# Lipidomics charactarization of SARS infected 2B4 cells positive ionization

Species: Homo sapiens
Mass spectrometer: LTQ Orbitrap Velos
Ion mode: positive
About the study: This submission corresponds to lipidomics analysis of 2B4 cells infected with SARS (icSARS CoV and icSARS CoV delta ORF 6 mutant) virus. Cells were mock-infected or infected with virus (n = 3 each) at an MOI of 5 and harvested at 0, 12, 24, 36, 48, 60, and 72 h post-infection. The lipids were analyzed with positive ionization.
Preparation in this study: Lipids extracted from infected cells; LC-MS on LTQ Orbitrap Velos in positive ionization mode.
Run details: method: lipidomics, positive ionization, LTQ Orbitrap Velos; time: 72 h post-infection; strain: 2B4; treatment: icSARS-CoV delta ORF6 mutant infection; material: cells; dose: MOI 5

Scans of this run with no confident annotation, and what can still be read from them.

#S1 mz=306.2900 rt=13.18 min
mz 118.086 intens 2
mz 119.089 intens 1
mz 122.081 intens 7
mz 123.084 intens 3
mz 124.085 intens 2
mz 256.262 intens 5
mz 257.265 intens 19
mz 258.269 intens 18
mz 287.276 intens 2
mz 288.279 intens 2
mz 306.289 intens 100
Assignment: Losses from the precursor: H2O to 288.279. No formula scored well. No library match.

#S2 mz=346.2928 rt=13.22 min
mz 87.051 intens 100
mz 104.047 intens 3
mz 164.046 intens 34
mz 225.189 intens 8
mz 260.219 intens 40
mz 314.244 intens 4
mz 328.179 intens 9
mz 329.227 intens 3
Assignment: Composition C19H40NO4+; not identified further. A better scan would help confirm this. Some main peaks are unassigned, so the spectrum may be mixed.

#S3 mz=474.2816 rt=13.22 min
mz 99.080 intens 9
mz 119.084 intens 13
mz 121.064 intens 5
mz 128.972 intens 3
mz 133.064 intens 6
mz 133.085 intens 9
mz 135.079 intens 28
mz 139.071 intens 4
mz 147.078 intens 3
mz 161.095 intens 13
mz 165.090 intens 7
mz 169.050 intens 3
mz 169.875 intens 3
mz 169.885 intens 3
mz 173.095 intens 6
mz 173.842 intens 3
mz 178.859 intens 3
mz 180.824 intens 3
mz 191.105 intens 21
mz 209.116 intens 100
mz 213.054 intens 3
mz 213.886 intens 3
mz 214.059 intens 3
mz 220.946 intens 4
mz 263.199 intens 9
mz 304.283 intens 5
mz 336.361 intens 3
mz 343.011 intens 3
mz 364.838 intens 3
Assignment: Likely formula C27H36O6 ([M+NH4]+, ion C27H40NO6+). Class: Benzene and substituted derivatives.
Peak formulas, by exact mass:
  99.080 C6H11O+
  119.084 C9H11+
  121.064 C8H9O+
  133.064 C9H9O+
  135.079 C9H11O+
  161.095 C11H13O+
  165.090 C10H13O2+
  173.095 C12H13O+
  191.105 C12H15O2+
  209.116 C12H17O3+
  263.199 C17H27O2+

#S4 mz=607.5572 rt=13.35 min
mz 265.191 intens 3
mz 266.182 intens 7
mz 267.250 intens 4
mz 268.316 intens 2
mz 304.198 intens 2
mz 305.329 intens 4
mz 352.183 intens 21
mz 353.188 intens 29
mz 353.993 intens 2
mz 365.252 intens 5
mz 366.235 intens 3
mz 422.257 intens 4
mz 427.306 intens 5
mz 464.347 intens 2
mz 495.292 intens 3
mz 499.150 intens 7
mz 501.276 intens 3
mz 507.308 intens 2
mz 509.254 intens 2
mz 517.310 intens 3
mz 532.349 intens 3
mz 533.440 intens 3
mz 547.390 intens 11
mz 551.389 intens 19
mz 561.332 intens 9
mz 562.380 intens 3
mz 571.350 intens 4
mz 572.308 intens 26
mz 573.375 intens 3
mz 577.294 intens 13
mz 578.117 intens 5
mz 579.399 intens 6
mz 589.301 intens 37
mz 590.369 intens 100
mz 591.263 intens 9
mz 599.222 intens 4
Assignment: Tentative composition C39H73O4+. What was isolated is the M+2 isotope of that ion.

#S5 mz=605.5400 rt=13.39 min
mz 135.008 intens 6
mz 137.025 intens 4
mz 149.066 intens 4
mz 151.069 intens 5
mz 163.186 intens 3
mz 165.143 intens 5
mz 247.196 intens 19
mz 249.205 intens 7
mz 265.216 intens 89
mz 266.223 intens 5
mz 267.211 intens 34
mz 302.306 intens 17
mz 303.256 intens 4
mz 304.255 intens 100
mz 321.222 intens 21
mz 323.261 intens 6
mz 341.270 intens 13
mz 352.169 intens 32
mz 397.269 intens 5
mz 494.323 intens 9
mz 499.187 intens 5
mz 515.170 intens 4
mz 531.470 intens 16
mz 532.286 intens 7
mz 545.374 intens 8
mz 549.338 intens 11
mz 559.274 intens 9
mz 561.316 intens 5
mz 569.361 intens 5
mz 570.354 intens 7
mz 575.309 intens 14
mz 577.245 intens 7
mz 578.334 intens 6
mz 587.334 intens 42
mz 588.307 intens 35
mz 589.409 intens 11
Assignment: Composition C39H73O4+; not identified further. A better scan would help confirm this.

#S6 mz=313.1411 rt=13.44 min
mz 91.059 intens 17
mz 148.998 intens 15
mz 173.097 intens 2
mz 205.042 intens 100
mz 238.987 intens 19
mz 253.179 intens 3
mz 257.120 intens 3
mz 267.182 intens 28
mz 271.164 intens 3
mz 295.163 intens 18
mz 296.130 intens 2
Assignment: Composition C19H21O4+; not identified further. A better scan would help confirm this. Some main peaks are unassigned, so the spectrum may be mixed.

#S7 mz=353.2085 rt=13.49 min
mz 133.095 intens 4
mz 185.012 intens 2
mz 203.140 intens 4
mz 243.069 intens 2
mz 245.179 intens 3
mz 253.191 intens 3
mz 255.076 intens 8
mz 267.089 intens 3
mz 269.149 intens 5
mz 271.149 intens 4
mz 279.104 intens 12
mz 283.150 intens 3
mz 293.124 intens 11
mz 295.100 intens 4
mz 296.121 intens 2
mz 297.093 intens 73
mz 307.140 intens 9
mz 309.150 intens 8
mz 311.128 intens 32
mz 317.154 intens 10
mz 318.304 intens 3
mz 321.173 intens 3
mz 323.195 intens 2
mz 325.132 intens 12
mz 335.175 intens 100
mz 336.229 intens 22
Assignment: Composition C23H29O3+; not identified further. A better scan would help confirm this. Some main peaks are unassigned, so the spectrum may be mixed.

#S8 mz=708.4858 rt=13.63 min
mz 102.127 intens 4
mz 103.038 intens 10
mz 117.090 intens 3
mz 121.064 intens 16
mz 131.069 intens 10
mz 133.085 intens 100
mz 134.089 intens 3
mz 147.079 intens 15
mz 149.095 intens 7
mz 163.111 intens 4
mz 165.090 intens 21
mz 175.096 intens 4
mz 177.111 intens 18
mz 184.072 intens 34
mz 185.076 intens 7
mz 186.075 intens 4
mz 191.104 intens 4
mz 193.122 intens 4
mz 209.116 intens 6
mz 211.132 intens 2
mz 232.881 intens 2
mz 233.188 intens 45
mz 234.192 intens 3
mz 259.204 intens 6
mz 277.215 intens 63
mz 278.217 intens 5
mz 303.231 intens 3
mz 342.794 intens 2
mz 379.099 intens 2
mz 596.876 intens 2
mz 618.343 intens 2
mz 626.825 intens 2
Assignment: Small ions: 103.038 C4H7O3+. Candidate ion formulas, none certain: C36H70NO12+ 0.26. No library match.

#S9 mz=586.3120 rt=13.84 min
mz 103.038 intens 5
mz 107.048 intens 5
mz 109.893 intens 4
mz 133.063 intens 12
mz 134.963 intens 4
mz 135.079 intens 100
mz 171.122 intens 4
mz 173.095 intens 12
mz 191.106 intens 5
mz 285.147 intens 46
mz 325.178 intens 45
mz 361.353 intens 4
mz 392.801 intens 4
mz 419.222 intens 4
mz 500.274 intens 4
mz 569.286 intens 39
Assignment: [M+NH4]+ of C36H40O6; a weak lead is CC(C)(c1ccc(O)cc1)c1ccc(OCC(O)COc2ccc(C(C)(C)c3ccc(OCC4CO4)cc3)cc2)cc1 or something close to it. Class: Benzene and substituted derivatives.
Structure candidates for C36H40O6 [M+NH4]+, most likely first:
  CC(C)(c1ccc(O)cc1)c1ccc(OCC(O)COc2ccc(C(C)(C)c3ccc(OCC4CO4)cc3)cc2)cc1: 22%
  CC1(C)c2ccc(cc2)OCC(O)COc2ccc(cc2)C(C)(C)c2ccc(cc2)OCC(O)COc2ccc1cc2: 22%
  something else: 56%
Peak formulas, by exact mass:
  103.038 C4H7O3+
  107.048 C7H7O+
  133.063 C9H9O+
  135.079 C9H11O+
  173.095 C12H13O+
  191.106 C12H15O2+
  285.147 C18H21O3+
  325.178 C21H25O3+
  419.222 C27H31O4+ (loss of C9H13NO2)
  500.274 C32H38NO4+ (loss of C4H6O2)
  569.286 C36H41O6+ (loss of NH3)

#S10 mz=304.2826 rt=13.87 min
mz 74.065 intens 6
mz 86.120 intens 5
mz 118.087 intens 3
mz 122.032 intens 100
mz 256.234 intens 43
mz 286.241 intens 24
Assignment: Tentative composition C17H38NO3+. A better scan would help confirm this. Some main peaks are unassigned, so the spectrum may be mixed.

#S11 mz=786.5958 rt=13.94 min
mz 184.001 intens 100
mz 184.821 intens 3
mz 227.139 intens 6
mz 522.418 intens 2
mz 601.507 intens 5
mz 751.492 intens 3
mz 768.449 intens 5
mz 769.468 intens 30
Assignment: Tentative composition C44H85NO8P+.
Peak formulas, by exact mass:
  227.139 C9H24O4P+

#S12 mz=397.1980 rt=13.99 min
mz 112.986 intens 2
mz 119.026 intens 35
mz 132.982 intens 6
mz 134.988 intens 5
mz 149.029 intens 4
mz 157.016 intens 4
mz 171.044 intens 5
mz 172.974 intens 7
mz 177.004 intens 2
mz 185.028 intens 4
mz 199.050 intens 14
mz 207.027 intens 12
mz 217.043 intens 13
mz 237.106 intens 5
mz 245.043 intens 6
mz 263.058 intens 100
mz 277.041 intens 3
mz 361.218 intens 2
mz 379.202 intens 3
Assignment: Tentative composition C24H29O5+. A better scan would help confirm this. Some main peaks are unassigned, so the spectrum may be mixed.

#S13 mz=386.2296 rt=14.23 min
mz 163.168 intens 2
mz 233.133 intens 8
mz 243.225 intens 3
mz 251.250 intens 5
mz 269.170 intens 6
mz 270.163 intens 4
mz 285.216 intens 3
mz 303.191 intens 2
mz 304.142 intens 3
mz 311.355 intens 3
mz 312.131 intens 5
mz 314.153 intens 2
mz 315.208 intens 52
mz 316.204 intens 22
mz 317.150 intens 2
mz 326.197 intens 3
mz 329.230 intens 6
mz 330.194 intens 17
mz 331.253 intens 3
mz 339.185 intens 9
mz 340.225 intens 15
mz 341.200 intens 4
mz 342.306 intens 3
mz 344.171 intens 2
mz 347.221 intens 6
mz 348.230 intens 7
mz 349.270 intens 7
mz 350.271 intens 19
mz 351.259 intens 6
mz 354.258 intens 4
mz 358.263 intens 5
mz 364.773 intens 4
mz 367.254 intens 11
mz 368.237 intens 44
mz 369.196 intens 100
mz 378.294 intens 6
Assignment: Tentative composition C23H32NO4+. A better scan would help confirm this.

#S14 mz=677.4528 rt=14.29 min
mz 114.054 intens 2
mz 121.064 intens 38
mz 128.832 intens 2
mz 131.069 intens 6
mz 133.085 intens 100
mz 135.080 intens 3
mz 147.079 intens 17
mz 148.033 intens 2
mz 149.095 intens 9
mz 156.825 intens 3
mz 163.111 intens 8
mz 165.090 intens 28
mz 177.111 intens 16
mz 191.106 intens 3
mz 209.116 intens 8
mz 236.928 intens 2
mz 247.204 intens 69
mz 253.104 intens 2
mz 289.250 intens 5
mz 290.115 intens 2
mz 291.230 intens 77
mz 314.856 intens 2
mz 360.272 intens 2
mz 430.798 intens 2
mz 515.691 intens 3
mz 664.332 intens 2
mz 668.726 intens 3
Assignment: Candidate ion formulas, none certain: C46H61O4+ 0.09. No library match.

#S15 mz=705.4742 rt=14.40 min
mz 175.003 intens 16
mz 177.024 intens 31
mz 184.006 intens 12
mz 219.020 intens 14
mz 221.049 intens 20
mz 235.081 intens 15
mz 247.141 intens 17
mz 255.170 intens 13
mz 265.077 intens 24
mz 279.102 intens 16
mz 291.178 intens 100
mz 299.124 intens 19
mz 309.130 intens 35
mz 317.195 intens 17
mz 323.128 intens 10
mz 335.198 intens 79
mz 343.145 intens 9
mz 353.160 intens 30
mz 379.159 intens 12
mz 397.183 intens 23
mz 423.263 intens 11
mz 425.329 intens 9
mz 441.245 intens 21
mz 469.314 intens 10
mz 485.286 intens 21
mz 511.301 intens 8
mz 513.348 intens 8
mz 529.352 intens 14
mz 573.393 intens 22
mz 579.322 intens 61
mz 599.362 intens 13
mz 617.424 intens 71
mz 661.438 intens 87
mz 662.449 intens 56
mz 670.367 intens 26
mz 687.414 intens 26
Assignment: Tentative composition C37H69O12+. A better scan would help confirm this.

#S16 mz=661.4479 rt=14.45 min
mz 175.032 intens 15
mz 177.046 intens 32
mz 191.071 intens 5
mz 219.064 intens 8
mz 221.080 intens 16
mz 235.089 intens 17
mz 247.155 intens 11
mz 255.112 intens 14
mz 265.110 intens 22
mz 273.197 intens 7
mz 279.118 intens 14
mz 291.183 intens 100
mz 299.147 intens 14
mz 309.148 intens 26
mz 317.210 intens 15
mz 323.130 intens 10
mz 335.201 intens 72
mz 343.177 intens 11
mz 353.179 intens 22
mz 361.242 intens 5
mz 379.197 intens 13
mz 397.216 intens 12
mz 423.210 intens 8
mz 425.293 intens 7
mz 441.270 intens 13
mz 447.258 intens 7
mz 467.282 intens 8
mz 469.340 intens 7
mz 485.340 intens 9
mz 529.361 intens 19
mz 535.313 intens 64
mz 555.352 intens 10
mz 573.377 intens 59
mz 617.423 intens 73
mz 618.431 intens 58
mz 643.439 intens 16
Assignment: Tentative composition C35H65O11+. A better scan would help confirm this.
Peak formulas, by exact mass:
  191.071 C11H11O3+
  219.064 C12H11O4+
  221.080 C12H13O4+
  247.155 C12H23O5+
  279.118 C22H15+
  299.147 C15H23O6+
  309.148 C20H21O3+
  317.210 C20H29O3+
  335.201 C23H27O2+
  343.177 C17H27O7+
  353.179 C15H29O9+
  379.197 C17H31O9+
  425.293 C24H41O6+
  441.270 C20H41O10+
  447.258 C22H39O9+
  467.282 C22H43O10+ (loss of C13H22O)
  469.340 C23H49O9+ (loss of C12H16O2)
  485.340 C27H49O7+ (loss of C8H16O4)
  529.361 C25H53O11+ (loss of C10H12)
  535.313 C26H47O11+ (loss of C9H18)
  573.377 C34H53O7+ (loss of CH12O4)
  617.423 C33H61O10+ (loss of C2H4O)
  643.439 C35H63O10+ (loss of H2O)
